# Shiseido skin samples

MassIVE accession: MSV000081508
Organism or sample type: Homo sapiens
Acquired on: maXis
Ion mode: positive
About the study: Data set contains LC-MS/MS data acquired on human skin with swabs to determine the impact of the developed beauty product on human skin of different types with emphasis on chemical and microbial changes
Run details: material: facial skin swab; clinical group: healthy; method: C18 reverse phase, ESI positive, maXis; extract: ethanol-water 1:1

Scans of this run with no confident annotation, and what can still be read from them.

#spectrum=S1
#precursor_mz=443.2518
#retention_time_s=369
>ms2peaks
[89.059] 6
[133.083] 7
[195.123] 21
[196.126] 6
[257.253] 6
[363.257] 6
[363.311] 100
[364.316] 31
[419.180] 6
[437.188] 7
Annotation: Low-mass fragments fit 89.059 C4H9O2+.

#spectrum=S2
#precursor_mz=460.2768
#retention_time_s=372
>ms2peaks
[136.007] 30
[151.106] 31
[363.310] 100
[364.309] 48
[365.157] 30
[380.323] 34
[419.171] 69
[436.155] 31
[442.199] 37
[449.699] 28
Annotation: Losses from the precursor: SO3 to 380.323. Low-mass fragments fit 151.106 C5H15N2O3+.

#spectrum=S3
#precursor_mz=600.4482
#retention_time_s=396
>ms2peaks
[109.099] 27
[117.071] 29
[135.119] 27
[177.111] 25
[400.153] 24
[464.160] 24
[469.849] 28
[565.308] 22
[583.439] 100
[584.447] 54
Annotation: Best ion formula, uncertain: C33H62NO8+.

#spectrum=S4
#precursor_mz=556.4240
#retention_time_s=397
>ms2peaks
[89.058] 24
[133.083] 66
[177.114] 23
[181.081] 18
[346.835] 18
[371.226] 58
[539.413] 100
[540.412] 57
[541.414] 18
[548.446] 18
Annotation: Low-mass fragments fit 89.058 C4H9O2+.

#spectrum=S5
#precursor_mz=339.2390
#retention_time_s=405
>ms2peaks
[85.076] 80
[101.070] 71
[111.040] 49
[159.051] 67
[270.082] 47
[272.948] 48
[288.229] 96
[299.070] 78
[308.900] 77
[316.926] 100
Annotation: Low-mass fragments fit 101.070 C4H9N2O+, 85.076 C4H9N2+.

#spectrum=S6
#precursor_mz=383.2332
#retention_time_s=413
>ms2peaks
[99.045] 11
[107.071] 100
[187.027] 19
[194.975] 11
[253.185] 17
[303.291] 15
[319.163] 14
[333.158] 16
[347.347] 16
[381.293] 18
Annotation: Candidate ion formulas, none certain: C23H31N2O3+ (53% of fragment height).

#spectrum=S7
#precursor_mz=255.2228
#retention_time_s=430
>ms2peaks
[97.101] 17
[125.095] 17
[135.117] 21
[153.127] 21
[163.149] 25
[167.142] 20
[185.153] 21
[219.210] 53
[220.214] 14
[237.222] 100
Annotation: No confident match or formula.

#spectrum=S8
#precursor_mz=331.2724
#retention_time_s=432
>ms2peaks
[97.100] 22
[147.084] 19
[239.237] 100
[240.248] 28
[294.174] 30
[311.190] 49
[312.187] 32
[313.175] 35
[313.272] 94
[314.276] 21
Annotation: Low-mass fragments fit 97.100 C7H13+.

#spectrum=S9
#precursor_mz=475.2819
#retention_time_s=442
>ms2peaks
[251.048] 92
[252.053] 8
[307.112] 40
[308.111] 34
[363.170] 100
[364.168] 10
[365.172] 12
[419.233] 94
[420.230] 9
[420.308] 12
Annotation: Candidate ion formulas, none certain: C26H39N2O6+ (70% of fragment height).

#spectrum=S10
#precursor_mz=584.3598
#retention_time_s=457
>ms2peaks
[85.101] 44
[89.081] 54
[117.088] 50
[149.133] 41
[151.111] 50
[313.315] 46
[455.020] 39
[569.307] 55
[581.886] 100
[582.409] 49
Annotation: Low-mass fragments fit 85.101 C6H13+.

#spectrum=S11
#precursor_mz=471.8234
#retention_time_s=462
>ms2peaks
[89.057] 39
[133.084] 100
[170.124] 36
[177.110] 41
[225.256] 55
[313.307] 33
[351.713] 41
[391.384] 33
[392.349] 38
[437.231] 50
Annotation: Unassigned.

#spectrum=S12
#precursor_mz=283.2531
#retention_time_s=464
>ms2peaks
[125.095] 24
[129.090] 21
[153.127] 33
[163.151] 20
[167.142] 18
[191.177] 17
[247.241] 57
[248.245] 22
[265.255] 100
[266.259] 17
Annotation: Not annotated.

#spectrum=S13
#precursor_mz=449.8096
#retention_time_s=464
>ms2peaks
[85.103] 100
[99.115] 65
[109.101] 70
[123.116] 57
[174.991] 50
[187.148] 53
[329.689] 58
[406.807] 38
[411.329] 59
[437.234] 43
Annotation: Losses from the precursor: HNCO to 406.807. Low-mass fragments fit 99.115 C7H15+, 85.103 C6H13+.

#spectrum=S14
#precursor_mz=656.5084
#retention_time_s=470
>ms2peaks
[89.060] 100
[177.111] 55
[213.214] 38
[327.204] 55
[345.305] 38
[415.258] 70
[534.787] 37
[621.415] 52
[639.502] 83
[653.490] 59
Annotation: Low-mass fragments fit 89.060 C4H9O2+.

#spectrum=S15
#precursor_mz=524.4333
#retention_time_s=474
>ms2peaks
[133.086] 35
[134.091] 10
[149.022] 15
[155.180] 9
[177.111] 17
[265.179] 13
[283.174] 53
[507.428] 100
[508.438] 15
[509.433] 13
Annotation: Low-mass fragments fit 155.180 C11H23+.

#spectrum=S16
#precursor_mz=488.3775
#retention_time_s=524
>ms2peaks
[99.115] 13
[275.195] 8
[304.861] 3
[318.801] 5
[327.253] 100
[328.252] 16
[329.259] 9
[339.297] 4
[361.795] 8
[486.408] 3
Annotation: Low-mass fragments fit 99.115 C7H15+. Candidate ion formulas, none certain: C27H54NO4S+ (66% of fragment height).

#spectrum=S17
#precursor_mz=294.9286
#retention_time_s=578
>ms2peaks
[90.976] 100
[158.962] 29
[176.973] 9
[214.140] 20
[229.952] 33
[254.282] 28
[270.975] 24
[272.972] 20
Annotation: Likely inorganic or metal-containing ion. A better scan would help confirm this.

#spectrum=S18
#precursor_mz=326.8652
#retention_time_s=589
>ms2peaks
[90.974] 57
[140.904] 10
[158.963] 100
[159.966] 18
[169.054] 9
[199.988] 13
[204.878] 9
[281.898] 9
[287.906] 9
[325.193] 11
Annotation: Likely inorganic or metal-containing ion. A better scan would help confirm this.

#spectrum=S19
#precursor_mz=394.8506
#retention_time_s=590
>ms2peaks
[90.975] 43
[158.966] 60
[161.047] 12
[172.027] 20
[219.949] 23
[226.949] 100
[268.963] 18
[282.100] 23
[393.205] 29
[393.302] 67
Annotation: Likely inorganic or metal-containing ion. A better scan would help confirm this.

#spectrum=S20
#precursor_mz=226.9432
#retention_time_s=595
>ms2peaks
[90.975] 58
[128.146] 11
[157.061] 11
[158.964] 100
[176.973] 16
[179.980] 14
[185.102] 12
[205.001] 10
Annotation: Likely inorganic or metal-containing ion. A better scan would help confirm this.

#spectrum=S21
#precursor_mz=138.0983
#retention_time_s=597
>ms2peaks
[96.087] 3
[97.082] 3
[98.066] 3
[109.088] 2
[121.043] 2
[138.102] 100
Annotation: Likely inorganic or metal-containing ion. A better scan would help confirm this.

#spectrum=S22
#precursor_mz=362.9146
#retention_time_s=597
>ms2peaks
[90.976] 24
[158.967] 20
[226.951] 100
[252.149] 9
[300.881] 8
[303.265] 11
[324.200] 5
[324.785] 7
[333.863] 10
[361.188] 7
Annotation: Likely inorganic or metal-containing ion.

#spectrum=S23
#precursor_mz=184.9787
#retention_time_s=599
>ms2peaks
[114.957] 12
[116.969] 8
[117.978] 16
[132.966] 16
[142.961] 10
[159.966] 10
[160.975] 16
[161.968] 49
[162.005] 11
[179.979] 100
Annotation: Likely inorganic or metal-containing ion. A better scan would help confirm this.

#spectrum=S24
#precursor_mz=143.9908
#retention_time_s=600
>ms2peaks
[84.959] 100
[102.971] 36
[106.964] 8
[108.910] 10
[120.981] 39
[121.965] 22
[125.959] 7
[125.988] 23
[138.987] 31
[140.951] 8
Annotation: Likely inorganic or metal-containing ion.

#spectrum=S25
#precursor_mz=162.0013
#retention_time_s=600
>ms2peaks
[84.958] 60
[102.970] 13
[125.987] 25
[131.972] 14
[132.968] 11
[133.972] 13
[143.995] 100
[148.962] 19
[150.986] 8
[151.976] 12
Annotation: Likely inorganic or metal-containing ion. A better scan would help confirm this.

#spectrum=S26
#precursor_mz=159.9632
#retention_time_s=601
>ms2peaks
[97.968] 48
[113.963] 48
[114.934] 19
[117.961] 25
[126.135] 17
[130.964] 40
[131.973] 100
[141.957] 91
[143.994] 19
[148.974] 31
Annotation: Likely inorganic or metal-containing ion. A better scan would help confirm this.

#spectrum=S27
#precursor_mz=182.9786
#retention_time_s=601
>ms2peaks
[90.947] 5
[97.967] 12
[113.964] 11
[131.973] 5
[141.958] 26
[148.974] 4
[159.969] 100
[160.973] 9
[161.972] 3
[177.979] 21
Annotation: Likely inorganic or metal-containing ion.
